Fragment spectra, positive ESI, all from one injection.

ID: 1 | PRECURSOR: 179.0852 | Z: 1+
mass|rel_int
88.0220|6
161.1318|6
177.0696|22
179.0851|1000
The ion is C14H11+. Retention 553 s. Collision energy 55.

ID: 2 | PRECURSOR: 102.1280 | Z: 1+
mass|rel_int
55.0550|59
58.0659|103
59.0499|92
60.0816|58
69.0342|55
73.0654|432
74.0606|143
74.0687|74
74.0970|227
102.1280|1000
Ion formula probably C6H16N+. Retention 549 s. Collision energy 55.

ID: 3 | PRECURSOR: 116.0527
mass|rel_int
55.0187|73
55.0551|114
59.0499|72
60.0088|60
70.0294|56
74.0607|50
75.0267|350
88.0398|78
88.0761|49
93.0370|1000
Ion formula probably C5H10NS+. Much of the strong signal is not assigned to this ion. The spectrum may be mixed. Retention 550 s. Collision energy 55.

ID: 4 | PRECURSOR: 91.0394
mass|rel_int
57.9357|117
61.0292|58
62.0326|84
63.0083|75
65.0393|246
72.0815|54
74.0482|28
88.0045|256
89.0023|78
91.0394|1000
Losses from the precursor: C2H4 to 63.0083, CH2O to 61.0292. Retention 568 s. Collision energy 55.

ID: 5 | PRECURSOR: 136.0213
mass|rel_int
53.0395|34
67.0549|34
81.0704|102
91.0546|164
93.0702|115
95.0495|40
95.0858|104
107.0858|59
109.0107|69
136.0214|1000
Ion formula probably C7H6NS+. Retention 569 s. Collision energy 55.

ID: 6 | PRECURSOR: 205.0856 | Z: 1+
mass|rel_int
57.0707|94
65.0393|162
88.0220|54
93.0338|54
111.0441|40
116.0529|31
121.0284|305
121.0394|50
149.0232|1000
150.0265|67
Likely Monobutyl phthalate, CCCCOC(=O)c1ccccc1C(=O)O or a close isomer (C12H14O4, [M+H-H2O]+). Likely class: Benzene and substituted derivatives. (p = 0.87). Retention 561 s. Collision energy 55.
Chance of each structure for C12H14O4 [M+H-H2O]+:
  Monobutyl phthalate, CCCCOC(=O)c1ccccc1C(=O)O: 0.45
  something else: 0.55
Fragment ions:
  m/z 149.0232 C8H5O3+
  m/z 121.0284 C7H5O2+
  m/z 93.0338 C6H5O+
  m/z 65.0393 C5H5+
  m/z 57.0707 C4H9+

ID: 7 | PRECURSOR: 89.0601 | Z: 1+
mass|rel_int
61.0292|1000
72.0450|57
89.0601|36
C4H9O2+; most likely C4H8O2 as [M+H]+. No structure assigned. (p = 0.76). Retention 555 s. Collision energy 55.
Chance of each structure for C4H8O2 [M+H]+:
  Ethyl acetate, CCOC(C)=O: 0.41
  2-methoxy-3-methyloxirane, COC1OC1C: 0.05
  2-methyloxetan-2-ol, CC1(O)CCO1: 0.04
  something else: 0.50
Fragment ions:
  m/z 89.0601 C4H9O2+ precursor
  m/z 61.0292 C2H5O2+

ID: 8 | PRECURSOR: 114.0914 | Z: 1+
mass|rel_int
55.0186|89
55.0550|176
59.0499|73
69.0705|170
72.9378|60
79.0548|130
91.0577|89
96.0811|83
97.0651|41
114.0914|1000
C6H12NO+; most likely C6H11NO as [M+H]+. No structure assigned. (p = 0.84). Retention 556 s. Collision energy 55.
Chance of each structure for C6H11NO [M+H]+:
  Caprolactam, OC1=NCCCCC1: 0.30
  something else: 0.70
Fragment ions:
  m/z 114.0914 C6H12NO+ precursor
  m/z 97.0651 C6H9O+
  m/z 96.0811 C6H10N+
  m/z 79.0548 C6H7+
  m/z 69.0705 C5H9+
  m/z 59.0499 C3H7O+
  m/z 55.0550 C4H7+
  m/z 55.0186 C3H3O+

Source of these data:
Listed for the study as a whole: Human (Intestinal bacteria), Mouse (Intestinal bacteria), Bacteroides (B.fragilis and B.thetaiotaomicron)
Acquired on: Thermo Q-Exactive HF
Material: culture medium supernatant
Treatment: 13C-labelled inulin tracer
Method: Fmoc-derivatization-LC-HRMS
Time: 24 h
Title: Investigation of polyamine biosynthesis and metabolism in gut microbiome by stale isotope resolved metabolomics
